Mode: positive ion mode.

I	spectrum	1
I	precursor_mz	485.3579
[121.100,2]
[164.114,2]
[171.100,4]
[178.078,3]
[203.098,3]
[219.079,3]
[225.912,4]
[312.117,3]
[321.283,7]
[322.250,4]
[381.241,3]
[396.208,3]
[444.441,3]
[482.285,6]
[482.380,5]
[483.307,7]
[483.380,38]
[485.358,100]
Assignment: Best ion formula, uncertain: C29H50NaO4+. This scan alone may not settle the call. It comes off at 6.5 min.

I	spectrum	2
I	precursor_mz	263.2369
[81.068,44]
[91.052,22] [C7H7+ (loss of C11H24O)]
[93.064,10]
[95.081,29]
[99.079,19] [C6H11O+ (loss of C12H20)]
[105.066,11]
[107.083,11]
[109.101,42] [C8H13+ (loss of C10H18O)]
[121.115,11]
[123.114,19]
[133.098,22]
[137.130,11] [C10H17+ (loss of C8H14O)]
[161.132,10] [C12H17+ (loss of C6H14O)]
[175.146,15] [C13H19+ (loss of C5H12O)]
[219.212,9]
[245.223,58] [C18H29+ (loss of H2O)]
[246.233,21]
[263.237,100] [C18H31O+ (precursor)]
Assignment: Composition C18H31O+; not identified further. This scan alone may not settle the call. It comes off at 6.5 min.

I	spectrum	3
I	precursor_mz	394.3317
[86.095,100] [C5H12N+]
[87.102,14]
[95.084,25] [C7H11+]
[109.097,9]
[121.096,8]
[132.101,96] [C6H14NO2+]
[133.105,12]
[135.123,5]
[138.137,5]
[151.147,5] [C11H19+]
[191.098,5]
[200.109,6]
[203.181,13]
[263.241,6]
[299.264,6]
[376.118,5]
[376.324,13]
[392.315,6]
Assignment: A weak lead: FA 18:2 amide of leucine, C24H43NO3, [M+H]+. This scan alone may not settle the call. It comes off at 6.5 min.

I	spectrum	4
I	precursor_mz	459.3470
[95.082,8]
[135.077,10]
[135.118,9]
[136.119,9]
[139.085,8]
[149.095,8] [C10H13O+]
[165.090,100] [C10H13O2+]
[176.082,8]
[177.091,9] [C11H13O2+]
[188.081,7]
[205.122,11] [C13H17O2+]
[245.154,10]
[357.279,8] [C24H37O2+ (loss of C5H10O2)]
[413.340,27] [C28H45O2+ (loss of CH2O2)]
[441.335,20] [C29H45O3+ (loss of H2O)]
[443.341,9]
[457.330,17]
[459.349,17] [C29H47O4+ (precursor)]
Assignment: Best ion formula, uncertain: C29H47O4+. It comes off at 6.5 min.

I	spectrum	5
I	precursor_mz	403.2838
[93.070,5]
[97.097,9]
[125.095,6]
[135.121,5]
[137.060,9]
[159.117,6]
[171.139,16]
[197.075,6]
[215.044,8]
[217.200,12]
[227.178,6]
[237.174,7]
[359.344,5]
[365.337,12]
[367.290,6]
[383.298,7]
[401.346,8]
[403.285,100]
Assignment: Small ions: 93.070 C7H9+. It comes off at 6.6 min.

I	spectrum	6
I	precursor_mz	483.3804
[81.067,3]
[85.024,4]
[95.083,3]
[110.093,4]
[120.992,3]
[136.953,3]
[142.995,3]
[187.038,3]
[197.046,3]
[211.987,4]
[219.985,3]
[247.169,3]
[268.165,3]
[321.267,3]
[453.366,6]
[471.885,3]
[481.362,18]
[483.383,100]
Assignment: Precursor loses CH2O to 453.366. It comes off at 6.6 min.

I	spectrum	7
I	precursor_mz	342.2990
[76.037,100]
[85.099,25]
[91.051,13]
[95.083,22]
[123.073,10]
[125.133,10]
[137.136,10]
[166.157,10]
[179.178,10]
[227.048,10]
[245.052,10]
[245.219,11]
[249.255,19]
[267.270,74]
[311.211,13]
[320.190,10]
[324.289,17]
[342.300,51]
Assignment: Composition C20H40NO3+; not identified further. It comes off at 6.6 min.

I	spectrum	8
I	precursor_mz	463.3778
[81.069,8] [C6H9+]
[83.084,6] [C6H11+]
[149.096,12] [C10H13O+]
[163.112,13] [C11H15O+]
[165.091,90] [C10H13O2+]
[166.094,17]
[177.089,12] [C11H13O2+]
[179.106,7] [C11H15O2+]
[191.108,10]
[203.106,11] [C13H15O2+]
[205.122,17] [C13H17O2+]
[219.136,8] [C14H19O2+]
[245.155,6]
[289.212,9] [C19H29O2+ (loss of C10H22O2)]
[345.279,10] [C23H37O2+ (loss of C6H14O2)]
[399.325,12] [C27H43O2+ (loss of C2H8O2)]
[427.357,100] [C29H47O2+ (loss of 2 H2O)]
[428.364,17]
Assignment: Tentatively Cc1c(C)c2c(c(C)c1O)CCC(C)(CCCC(C)CCCC(C)(O)CCCC(C)(C)O)O2 or a related isomer (C29H50O4, [M+H]+). Class: Prenol lipids. It comes off at 6.7 min.
Candidates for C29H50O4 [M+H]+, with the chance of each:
Cc1c(C)c2c(c(C)c1O)CCC(C)(CCCC(C)CCCC(C)(O)CCCC(C)(C)O)O2: 37%
CC1=C(C)C(=O)C(CCC(C)(O)CCCC(C)CCCC(C)CCCC(C)(C)O)=C(C)C1=O: 10%
Cc1c(C)c2c(c(C)c1O)CCC(C)(CCCC(C)CC(O)CC(C)CCCC(C)(C)O)O2: 9%
Cc1c(C)c2c(c(C)c1O)CC(O)C(C)(CCCC(C)CCCC(C)CCCC(C)CO)O2 (in silico): 4%
none of these: 40%

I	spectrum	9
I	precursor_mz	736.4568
[76.021,17] [C2H6NS+]
[84.044,4]
[116.013,3]
[130.049,6] [C5H8NO3+]
[142.033,5] [C2H8NO6+]
[144.010,5] [C5H6NO2S+]
[162.022,15] [C5H8NO3S+]
[165.090,77] [C10H13O2+]
[166.090,4]
[170.028,3]
[179.048,26]
[180.049,4]
[205.128,3]
[233.060,17]
[245.059,5]
[308.090,100]
[309.094,10]
[593.270,4]
Assignment: Ion C39H66N3O8S+, likely [M+H]+ of C39H65N3O8S; structure open. This scan alone may not settle the call. It comes off at 6.8 min.

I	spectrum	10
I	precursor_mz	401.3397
[81.067,3]
[97.099,5] [C7H13+]
[111.115,5] [C8H15+]
[120.078,5]
[121.063,4]
[125.128,3]
[137.059,100] [C8H9O2+]
[138.060,9]
[138.092,4]
[139.147,4] [C10H19+]
[151.073,6] [C9H11O2+]
[163.074,8] [C10H11O2+]
[166.085,19]
[177.090,41] [C11H13O2+]
[191.107,12]
[205.126,4]
[275.199,3]
[401.341,9] [C27H45O2+ (precursor)]
Assignment: Ion C27H45O2+, likely [M+H]+ of C27H44O2; structure open. Class: Prenol lipids. It comes off at 6.8 min.
Candidates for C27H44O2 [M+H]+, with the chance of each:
CC(=CCCC(C)CCCC1(C)CCc2cc(O)cc(C)c2O1)CCCC(C)C: 30%
none of these: 70%

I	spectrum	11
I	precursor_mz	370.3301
[86.094,46]
[99.086,9]
[123.045,13]
[123.074,10]
[132.101,100] [C6H14NO2+]
[133.105,19]
[135.093,11]
[159.115,7] [C12H15+]
[164.147,10]
[297.125,7]
[334.023,7]
[335.226,5]
[351.307,11]
[352.323,7]
[353.333,9]
[354.413,6]
Assignment: Composition C22H44NO3+; not identified further. This scan alone may not settle the call. It comes off at 6.8 min.

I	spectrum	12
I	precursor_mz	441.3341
[83.085,6] [C6H11+]
[111.118,6]
[131.084,6] [C10H11+]
[149.096,14] [C10H13O+]
[151.075,12] [C9H11O2+]
[159.039,5]
[159.079,7] [C11H11O+]
[165.091,49] [C10H13O2+]
[175.075,5] [C11H11O2+]
[175.113,6]
[179.070,7] [C10H11O3+]
[191.107,15] [C12H15O2+]
[205.124,7]
[217.123,5] [C14H17O2+]
[289.218,5]
[305.286,9]
[427.359,14]
[441.335,100] [C29H45O3+ (precursor)]
Assignment: Best ion formula, uncertain: C29H45O3+. It comes off at 6.9 min.
Candidates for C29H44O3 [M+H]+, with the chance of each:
13'-hydroxy-alpha-tocotrienol, CC(=CCCC(C)=CCCC(C)=CCCC1(C)CCc2c(C)c(O)c(C)c(C)c2O1)CO: 14%
CCC(=CCCC(C)=CCCC(C)=CCCC1(C)CCc2c(C)c(O)cc(C)c2O1)CO: 6%
none of these: 80%

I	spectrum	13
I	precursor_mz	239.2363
[81.067,47]
[82.071,11]
[85.100,38] [C6H13+ (loss of C10H18O)]
[94.079,11]
[95.084,100] [C7H11+ (loss of C9H20O)]
[96.091,8]
[97.100,36] [C7H13+ (loss of C9H18O)]
[99.087,7]
[99.117,7] [C7H15+ (loss of C9H16O)]
[109.104,24]
[123.086,9]
[123.118,11]
[147.975,8]
[155.149,12]
[156.107,9]
[172.090,8]
[179.180,8]
Assignment: Composition C16H31O+; not identified further. This scan alone may not settle the call. It comes off at 6.9 min.
Candidates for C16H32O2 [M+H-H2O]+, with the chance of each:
Palmitic acid, CCCCCCCCCCCCCCCC(=O)O: 32%
2,3-dimethyltetradecanoic acid, CCCCCCCCCCCC(C)C(C)C(=O)O: 6%
none of these: 62%

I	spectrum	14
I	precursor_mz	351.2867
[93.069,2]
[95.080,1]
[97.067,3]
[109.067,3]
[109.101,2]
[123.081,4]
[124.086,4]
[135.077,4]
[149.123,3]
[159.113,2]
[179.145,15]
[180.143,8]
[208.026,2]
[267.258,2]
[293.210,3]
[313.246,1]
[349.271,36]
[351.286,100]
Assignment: Composition C20H40NaO3+; not identified further. Another ion of the same compound would help confirm this. It comes off at 6.9 min.

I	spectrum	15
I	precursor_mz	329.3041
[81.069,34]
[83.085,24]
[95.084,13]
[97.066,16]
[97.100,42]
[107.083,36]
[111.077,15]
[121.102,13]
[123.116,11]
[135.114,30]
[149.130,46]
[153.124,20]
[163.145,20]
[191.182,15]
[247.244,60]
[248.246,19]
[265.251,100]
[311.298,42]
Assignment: Ion C20H41O3+, likely [M+H]+ of C20H40O3; structure open. It comes off at 6.9 min.

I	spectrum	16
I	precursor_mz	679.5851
[84.046,17]
[105.000,8]
[119.085,8] [C9H11+]
[130.051,13]
[136.084,6]
[151.073,10] [C7H12NaO2+]
[158.117,6]
[165.090,46] [C10H13O2+]
[188.034,17]
[189.083,5]
[251.068,65]
[253.062,7]
[280.268,6]
[351.285,100]
[352.290,20]
[562.196,5]
[657.809,6]
[663.449,6]
Assignment: Best ion formula, uncertain: C40H80NaO6+. This scan alone may not settle the call. It comes off at 6.9 min.

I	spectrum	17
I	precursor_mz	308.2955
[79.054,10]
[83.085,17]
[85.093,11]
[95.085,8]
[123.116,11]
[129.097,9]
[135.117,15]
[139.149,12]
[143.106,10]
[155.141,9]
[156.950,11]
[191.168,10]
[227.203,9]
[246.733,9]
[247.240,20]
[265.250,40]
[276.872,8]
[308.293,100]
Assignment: Best ion formula, uncertain: C20H38NO+. This scan alone may not settle the call. It comes off at 6.9 min.

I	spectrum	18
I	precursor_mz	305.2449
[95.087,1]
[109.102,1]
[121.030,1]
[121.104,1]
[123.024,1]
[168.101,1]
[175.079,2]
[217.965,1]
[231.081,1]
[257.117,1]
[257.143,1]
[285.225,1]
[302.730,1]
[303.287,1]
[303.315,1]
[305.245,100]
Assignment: Best ion formula, uncertain: C18H34NaO2+. This scan alone may not settle the call. It comes off at 7.0 min.

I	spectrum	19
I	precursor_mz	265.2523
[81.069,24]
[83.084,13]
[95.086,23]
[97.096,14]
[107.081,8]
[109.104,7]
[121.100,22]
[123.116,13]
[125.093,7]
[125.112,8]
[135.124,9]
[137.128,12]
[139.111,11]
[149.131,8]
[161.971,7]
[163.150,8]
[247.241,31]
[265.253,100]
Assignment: Precursor loses H2O to 247.241. Formula candidates: C18H33O+ (score 0.91, explains 57%). Under C18H33O+: main product ions: 247.241 C18H31+, 149.131 C11H17+, 139.111 C9H15O+, 123.116 C9H15+, 121.100 C9H13+, 95.086 C7H11+, 83.084 C6H11+, 81.069 C6H9+. It comes off at 7.0 min.

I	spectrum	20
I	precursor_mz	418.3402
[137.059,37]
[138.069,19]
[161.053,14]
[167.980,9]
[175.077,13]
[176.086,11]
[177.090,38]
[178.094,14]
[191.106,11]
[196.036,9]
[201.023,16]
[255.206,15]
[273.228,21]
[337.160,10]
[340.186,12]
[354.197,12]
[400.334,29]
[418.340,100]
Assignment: Best ion formula, uncertain: C27H45O3+. The selected precursor is its M+1 isotope peak. It comes off at 7.0 min.

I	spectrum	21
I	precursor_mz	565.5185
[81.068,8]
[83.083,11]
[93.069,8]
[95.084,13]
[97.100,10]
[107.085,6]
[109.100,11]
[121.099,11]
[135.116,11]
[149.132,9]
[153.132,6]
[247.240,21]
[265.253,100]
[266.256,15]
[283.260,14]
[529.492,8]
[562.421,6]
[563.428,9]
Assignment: Composition C36H69O4+; not identified further. It comes off at 7.0 min.

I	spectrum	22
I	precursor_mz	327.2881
[81.070,40] [C6H9+]
[83.085,31] [C6H11+]
[97.101,18] [C7H13+]
[125.128,20]
[140.151,18]
[141.127,100] [C9H17O+ (loss of C11H22O2)]
[143.111,14]
[165.164,19] [C12H21+ (loss of C8H18O3)]
[235.240,22] [C17H31+ (loss of C3H8O3)]
[253.254,57]
[254.260,23]
[263.237,37] [C18H31O+ (loss of C2H8O2)]
[264.232,18]
[265.252,17] [C18H33O+ (loss of C2H6O2)]
[281.247,37] [C18H33O2+ (loss of C2H6O)]
[299.258,40] [C18H35O3+ (loss of C2H4)]
[300.237,12]
[300.257,15]
Assignment: Best ion formula, uncertain: C20H39O3+. It comes off at 7.1 min.

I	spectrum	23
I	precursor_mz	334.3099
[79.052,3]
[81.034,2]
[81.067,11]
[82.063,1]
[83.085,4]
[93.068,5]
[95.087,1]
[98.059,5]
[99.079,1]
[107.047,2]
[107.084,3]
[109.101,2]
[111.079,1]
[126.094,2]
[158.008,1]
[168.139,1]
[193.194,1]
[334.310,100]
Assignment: Best ion formula, uncertain: C22H40NO+. This scan alone may not settle the call. It comes off at 7.1 min.

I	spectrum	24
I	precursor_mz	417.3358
[90.053,11]
[95.084,16] [C7H11+]
[105.070,11] [C8H9+]
[123.042,19] [C7H7O2+]
[135.116,11] [C10H15+]
[145.104,11]
[147.114,17]
[151.074,31] [C9H11O2+]
[154.979,12]
[161.130,31] [C12H17+]
[173.131,26] [C13H17+]
[186.138,11]
[192.981,15]
[255.210,35] [C19H27+ (loss of C8H18O3)]
[256.207,13]
[273.221,100] [C19H29O+ (loss of C8H16O2)]
[274.225,17]
[417.334,63] [C27H45O3+ (precursor)]
Assignment: Tentatively Tigogenin, CC1CCC2(OC1)OC1CC3C4CCC5CC(O)CCC5(C)C4CCC3(C)C1C2C or a related isomer (C27H44O3, [M+H]+). It comes off at 7.1 min.
Candidates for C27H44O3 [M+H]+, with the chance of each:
CC1CCC2(OC1)OC1CC3C4CCC5CCC(O)CC5(C)C4CCC3(C)C1C2C: 19%
Tigogenin, CC1CCC2(OC1)OC1CC3C4CCC5CC(O)CCC5(C)C4CCC3(C)C1C2C: 11%
CC1COC(C2OC3CC4C5CCC6CC(O)CCC6(C)C5CCC4(C)C3C2C)C1: 6%
CC1CCC2(OC1)OC1CC3C4CCC5CCCCC5(C)C4CC(O)C3(C)C1C2C: 5%
CC1CCC2(OC1)OC1CC3C4CCC5C(O)CCCC5(C)C4CCC3(C)C1C2C: 5%
none of these: 54%

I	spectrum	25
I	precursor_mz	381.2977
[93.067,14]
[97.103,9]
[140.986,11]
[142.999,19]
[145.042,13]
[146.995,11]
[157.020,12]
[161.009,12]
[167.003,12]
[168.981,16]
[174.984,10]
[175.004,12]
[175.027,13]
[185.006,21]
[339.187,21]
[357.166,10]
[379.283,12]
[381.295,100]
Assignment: Composition C21H42NaO4+; not identified further. Another ion of the same compound would help confirm this. Some main peaks are unassigned, so the spectrum may be mixed. It comes off at 7.1 min.

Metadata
Organism or sample type: Homo sapiens
Instrument: maXis
Method: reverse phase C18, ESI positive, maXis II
Extract: methanol-water (1:1)
Clinical group: healthy
Material: feces
Dataset: twin study
Tags: fecal, NAFLD, twins
